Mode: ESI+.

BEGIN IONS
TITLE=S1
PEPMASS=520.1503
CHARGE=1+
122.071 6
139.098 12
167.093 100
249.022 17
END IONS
Formula candidates: C22H26N5O8S+ 0.15. Fragments with one fitting formula: 167.093 C7H11N4O+, 139.098 C6H11N4+, 122.071 C6H8N3+. tR 196 s.

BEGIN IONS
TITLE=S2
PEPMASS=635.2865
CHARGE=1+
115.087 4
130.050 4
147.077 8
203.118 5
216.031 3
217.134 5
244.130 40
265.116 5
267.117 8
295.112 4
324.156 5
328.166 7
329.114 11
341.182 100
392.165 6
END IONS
Tentative composition C29H43N6O8S+. This scan alone may not settle the call. (p = 0.72). tR 197 s.
Peaks:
  147.077 C5H11N2O3+
  203.118 C12H15N2O+
  217.134 C13H17N2O+
  244.130 C10H18N3O4+
  324.156 C15H22N3O5+
  341.182 C15H25N4O5+

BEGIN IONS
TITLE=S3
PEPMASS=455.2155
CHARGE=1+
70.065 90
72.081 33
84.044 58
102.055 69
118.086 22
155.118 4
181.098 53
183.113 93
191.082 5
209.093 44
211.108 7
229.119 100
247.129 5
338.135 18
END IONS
Ion C20H31N4O8+, likely [M+H]+ of C20H30N4O8; structure open. Likely class: Polypeptides. (p = 0.87). tR 199 s.
Possible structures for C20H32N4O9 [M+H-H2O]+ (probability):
  CC(C)C(NC(=O)C(CCC(=O)O)NC(=O)C1CCCN1C(=O)C(N)CCC(=O)O)C(=O)O (in silico) (10%)
  other (90%)
Peaks:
  70.065 C4H8N+
  72.081 C4H10N+
  84.044 C4H6NO+
  102.055 C4H8NO2+
  118.086 C5H12NO2+
  155.118 C8H15N2O+
  181.098 C9H13N2O2+
  183.113 C9H15N2O2+
  191.082 C10H11N2O2+
  209.093 C10H13N2O3+
  211.108 C10H15N2O3+
  229.119 C10H17N2O4+
  247.129 C10H19N2O5+
  338.135 C15H20N3O6+ loss of C5H11NO2

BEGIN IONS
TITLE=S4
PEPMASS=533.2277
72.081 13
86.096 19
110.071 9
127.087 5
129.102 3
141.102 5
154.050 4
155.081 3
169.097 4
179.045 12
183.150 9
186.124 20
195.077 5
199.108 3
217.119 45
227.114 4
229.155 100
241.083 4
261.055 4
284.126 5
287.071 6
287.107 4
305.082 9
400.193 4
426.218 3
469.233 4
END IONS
Fragments with one fitting formula: 127.087 C6H11N2O+, 110.071 C5H8N3+, 86.096 C5H12N+, 72.081 C4H10N+. tR 201 s.

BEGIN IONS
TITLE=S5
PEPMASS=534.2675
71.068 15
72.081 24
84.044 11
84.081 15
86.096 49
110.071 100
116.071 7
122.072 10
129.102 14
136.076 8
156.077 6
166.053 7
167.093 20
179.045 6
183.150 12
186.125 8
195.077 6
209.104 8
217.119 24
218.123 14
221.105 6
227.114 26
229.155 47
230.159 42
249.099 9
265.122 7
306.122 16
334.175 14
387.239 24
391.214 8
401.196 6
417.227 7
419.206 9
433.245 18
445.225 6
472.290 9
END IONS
Ion C24H36N7O7+, likely [M+H]+ of C24H35N7O7; structure open. This scan alone may not settle the call. (p = 0.81). tR 201 s.
Peaks:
  72.081 C4H10N+
  84.044 C4H6NO+
  84.081 C5H10N+
  86.096 C5H12N+
  110.071 C5H8N3+
  116.071 C5H10NO2+
  122.072 C6H8N3+
  129.102 C6H13N2O+
  136.076 C8H10NO+
  156.077 C6H10N3O2+
  167.093 C7H11N4O+
  179.045 C8H7N2O3+
  183.150 C10H19N2O+
  186.125 C8H16N3O2+
  195.077 C9H11N2O3+
  209.104 C9H13N4O2+
  227.114 C9H15N4O3+
  229.155 C11H21N2O3+
  249.099 C11H13N4O3+
  265.122 C18H17O2+
  306.122 C15H18N2O5+•
  391.214 C23H27N4O2+ loss of CH9N3O5
  433.245 C22H33N4O5+ loss of C2H3N3O2

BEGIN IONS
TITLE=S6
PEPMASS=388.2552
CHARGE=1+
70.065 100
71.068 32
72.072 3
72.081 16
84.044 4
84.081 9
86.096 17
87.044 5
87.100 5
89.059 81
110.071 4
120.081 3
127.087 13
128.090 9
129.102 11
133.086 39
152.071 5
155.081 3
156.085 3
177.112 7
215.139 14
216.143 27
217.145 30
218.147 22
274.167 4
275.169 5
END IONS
Composition C16H38NO9+; not identified further. Likely class: Organooxygen compounds. This scan alone may not settle the call. (p = 0.98). tR 199 s.
Peaks:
  87.044 C4H7O2+
  89.059 C4H9O2+
  152.071 C8H10NO2+
  177.112 C8H17O4+

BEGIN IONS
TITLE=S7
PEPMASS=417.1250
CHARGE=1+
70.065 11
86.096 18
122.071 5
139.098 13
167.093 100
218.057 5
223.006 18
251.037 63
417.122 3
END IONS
Fragments with one fitting formula: 167.093 C7H11N4O+, 139.098 C6H11N4+, 122.071 C6H8N3+, 86.096 C5H12N+, 70.065 C4H8N+. tR 199 s.

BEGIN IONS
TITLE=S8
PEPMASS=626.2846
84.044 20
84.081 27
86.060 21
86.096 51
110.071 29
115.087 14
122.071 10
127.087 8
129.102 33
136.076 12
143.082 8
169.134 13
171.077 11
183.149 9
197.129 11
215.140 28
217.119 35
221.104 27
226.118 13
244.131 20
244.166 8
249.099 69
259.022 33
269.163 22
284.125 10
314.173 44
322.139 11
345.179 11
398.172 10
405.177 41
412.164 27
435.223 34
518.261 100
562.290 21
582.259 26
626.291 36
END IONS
Fragments with one fitting formula: 171.077 C7H11N2O3+, 169.134 C9H17N2O+, 143.082 C6H11N2O2+, 136.076 C8H10NO+, 129.102 C6H13N2O+, 127.087 C6H11N2O+, 122.071 C6H8N3+, 115.087 C5H11N2O+, 110.071 C5H8N3+, 86.096 C5H12N+, 86.060 C4H8NO+, 84.081 C5H10N+, 84.044 C4H6NO+. tR 202 s.

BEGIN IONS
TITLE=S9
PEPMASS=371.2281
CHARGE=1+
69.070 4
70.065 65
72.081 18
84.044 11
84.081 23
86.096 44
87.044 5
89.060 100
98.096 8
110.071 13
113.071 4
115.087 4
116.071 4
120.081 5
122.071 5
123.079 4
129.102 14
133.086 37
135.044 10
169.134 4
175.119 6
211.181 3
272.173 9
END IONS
Fragments with one fitting formula: 129.102 C6H13N2O+, 110.071 C5H8N3+, 98.096 C6H12N+, 89.060 C4H9O2+, 87.044 C4H7O2+, 86.096 C5H12N+, 84.081 C5H10N+, 84.044 C4H6NO+, 72.081 C4H10N+, 70.065 C4H8N+. tR 199 s.

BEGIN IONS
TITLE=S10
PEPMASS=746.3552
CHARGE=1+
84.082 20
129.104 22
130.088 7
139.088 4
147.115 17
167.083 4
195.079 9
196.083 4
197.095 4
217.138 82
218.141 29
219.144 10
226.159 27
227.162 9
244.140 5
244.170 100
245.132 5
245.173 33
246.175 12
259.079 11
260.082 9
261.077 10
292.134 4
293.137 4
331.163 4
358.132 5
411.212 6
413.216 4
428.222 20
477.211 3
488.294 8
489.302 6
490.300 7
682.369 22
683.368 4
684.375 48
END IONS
Ion C35H52N7O9S+, likely [M+H]+ of C35H51N7O9S; structure open. (p = 0.81). tR 200 s.
Possible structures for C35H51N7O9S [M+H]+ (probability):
  CS(=O)CCC(NC(=O)C1CCC(=O)N1)C(=O)N1CCCC1C(=O)NC(Cc1ccccc1)C(=O)N1CCCC1C(=O)NC(CCCCN)C(=O)O (in silico) (20%)
  other (80%)
Peaks:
  195.079 C6H15N2O3S+
  217.138 C10H21N2OS+
  226.159 C16H20N+
  244.140 C9H18N5O3+
  244.170 C16H22NO+
  488.294 C27H42N3O3S+
  682.369 C35H50N6O8+•
  684.375 C34H50N7O8+ loss of CH2OS

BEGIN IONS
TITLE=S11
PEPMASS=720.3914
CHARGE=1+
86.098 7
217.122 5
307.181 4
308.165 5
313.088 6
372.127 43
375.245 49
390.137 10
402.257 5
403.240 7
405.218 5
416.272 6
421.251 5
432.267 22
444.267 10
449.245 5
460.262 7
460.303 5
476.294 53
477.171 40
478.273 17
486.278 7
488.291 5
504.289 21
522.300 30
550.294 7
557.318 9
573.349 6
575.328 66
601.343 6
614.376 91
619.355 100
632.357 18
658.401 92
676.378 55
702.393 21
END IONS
Ion C32H55N7NaO10+, likely [M+Na]+ of C32H55N7O10; structure open. Likely class: Polypeptides. This scan alone may not settle the call. (p = 0.87). tR 200 s.
Peaks:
  217.122 C14H17O2+
  307.181 C20H23N2O+
  375.245 C25H31N2O+
  477.171 C18H26N6NaO8+
  632.357 C25H51N7NaO10+ loss of C7H4
  676.378 C31H53N6NaO9+•

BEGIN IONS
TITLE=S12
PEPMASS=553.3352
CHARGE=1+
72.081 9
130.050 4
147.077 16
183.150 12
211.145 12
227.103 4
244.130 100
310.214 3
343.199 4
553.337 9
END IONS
Tentatively CC(C)CC(N)C(=O)N1CCCC1C(=O)NC(C(=O)N1CCCC1C(=O)NC(CCC(N)=O)C(=O)O)C(C)C or a related isomer (C26H44N6O7, [M+H]+). (p = 0.53). tR 197 s.
Possible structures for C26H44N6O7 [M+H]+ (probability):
  CC(C)CC(N)C(=O)N1CCCC1C(=O)NC(C(=O)N1CCCC1C(=O)NC(CCC(N)=O)C(=O)O)C(C)C (53%)
  CCC(C)C(N)C(=O)N1CCCC1C(=O)NC(C(=O)N1CCCC1C(=O)NC(CCC(N)=O)C(=O)O)C(C)C (in silico) (7%)
  other (40%)
Peaks:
  72.081 C4H10N+
  147.077 C5H11N2O3+
  183.150 C10H19N2O+
  211.145 C11H19N2O2+
  244.130 C10H18N3O4+
  553.337 C26H45N6O7+ precursor

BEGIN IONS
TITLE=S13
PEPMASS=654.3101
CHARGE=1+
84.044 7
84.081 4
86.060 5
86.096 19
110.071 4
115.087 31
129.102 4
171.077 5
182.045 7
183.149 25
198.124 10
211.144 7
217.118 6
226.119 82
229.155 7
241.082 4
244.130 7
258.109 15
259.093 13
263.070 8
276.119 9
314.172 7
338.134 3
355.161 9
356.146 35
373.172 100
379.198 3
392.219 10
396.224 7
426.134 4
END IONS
Ion C28H44N7O11+, likely [M+H]+ of C28H43N7O11; structure open. Likely class: Polypeptides. (p = 0.83). tR 196 s.
Peaks:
  84.044 C4H6NO+
  86.060 C4H8NO+
  86.096 C5H12N+
  110.071 C5H8N3+
  115.087 C5H11N2O+
  129.102 C6H13N2O+
  171.077 C7H11N2O3+
  182.045 C8H8NO4+
  183.149 C10H19N2O+
  198.124 C9H16N3O2+
  211.144 C11H19N2O2+
  217.118 C9H17N2O4+
  226.119 C10H16N3O3+
  229.155 C11H21N2O3+
  244.130 C10H18N3O4+
  263.070 C17H11O3+
  276.119 C10H18N3O6+
  373.172 C15H25N4O7+
  392.219 C20H30N3O5+

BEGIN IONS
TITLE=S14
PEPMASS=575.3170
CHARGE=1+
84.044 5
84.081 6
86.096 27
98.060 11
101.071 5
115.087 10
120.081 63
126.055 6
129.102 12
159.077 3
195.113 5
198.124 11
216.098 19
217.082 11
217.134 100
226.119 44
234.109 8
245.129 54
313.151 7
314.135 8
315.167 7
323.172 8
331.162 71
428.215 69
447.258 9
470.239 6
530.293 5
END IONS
Ion C26H44N6NaO7+, likely [M+Na]+ of C26H44N6O7; structure open. This scan alone may not settle the call. (p = 0.72). tR 198 s.
Possible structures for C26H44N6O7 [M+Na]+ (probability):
  CC(C)CC(N)C(=O)N1CCCC1C(=O)NC(C(=O)N1CCCC1C(=O)NC(CCC(N)=O)C(=O)O)C(C)C (15%)
  other (85%)
Peaks:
  84.044 C4H6NO+
  84.081 C5H10N+
  86.096 C5H12N+
  98.060 C5H8NO+
  101.071 C4H9N2O+
  115.087 C5H11N2O+
  120.081 C8H10N+
  126.055 C6H8NO2+
  129.102 C6H13N2O+
  195.113 C10H15N2O2+
  198.124 C9H16N3O2+
  216.098 C8H14N3O4+
  217.134 C13H17N2O+
  226.119 C10H16N3O3+
  245.129 C14H17N2O2+
  313.151 C13H21N4O5+
  314.135 C13H20N3O6+
  315.167 C13H23N4O5+
  323.172 C15H23N4O4+
  530.293 C25H41N5NaO6+ loss of CH3NO

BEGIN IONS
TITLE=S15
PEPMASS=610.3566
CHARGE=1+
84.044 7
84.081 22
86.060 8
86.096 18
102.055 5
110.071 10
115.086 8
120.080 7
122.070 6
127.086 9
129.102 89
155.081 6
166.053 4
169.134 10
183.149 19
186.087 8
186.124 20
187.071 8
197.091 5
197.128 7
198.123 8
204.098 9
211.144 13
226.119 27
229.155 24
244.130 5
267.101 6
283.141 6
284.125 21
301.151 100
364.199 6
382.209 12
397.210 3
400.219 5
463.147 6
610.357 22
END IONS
Ion C28H48N7O8+, likely [M+H]+ of C28H47N7O8; structure open. This scan alone may not settle the call. (p = 0.76). tR 196 s.
Peaks:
  84.044 C4H6NO+
  84.081 C5H10N+
  86.060 C4H8NO+
  86.096 C5H12N+
  102.055 C4H8NO2+
  110.071 C5H8N3+
  115.086 C5H11N2O+
  120.080 C8H10N+
  122.070 C6H8N3+
  127.086 C6H11N2O+
  129.102 C6H13N2O+
  155.081 C7H11N2O2+
  169.134 C9H17N2O+
  183.149 C10H19N2O+
  186.087 C7H12N3O3+
  186.124 C8H16N3O2+
  187.071 C7H11N2O4+
  197.128 C10H17N2O2+
  198.123 C9H16N3O2+
  204.098 C7H14N3O4+
  211.144 C11H19N2O2+
  226.119 C10H16N3O3+
  229.155 C11H21N2O3+
  267.101 C17H15O3+
  283.141 C12H19N4O4+
  301.151 C12H21N4O5+
  364.199 C17H26N5O4+
  382.209 C17H28N5O5+
  400.219 C17H30N5O6+
  610.357 C28H48N7O8+ precursor

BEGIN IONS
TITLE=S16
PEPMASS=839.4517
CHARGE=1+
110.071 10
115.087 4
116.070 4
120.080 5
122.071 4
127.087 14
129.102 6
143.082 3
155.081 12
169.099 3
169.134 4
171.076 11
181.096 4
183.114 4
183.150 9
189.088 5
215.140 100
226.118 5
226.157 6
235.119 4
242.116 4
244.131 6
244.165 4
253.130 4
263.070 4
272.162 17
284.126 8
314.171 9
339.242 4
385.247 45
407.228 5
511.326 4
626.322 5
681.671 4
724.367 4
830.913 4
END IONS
Fragments with one fitting formula: 171.076 C7H11N2O3+, 155.081 C7H11N2O2+, 127.087 C6H11N2O+, 110.071 C5H8N3+. tR 200 s.

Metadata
Source: Escherichia coli
Instrument: Orbitrap ID-X
Sample metadata: extract: XAD resin; method: Orbitrap ID-X LC-MS/MS
Title: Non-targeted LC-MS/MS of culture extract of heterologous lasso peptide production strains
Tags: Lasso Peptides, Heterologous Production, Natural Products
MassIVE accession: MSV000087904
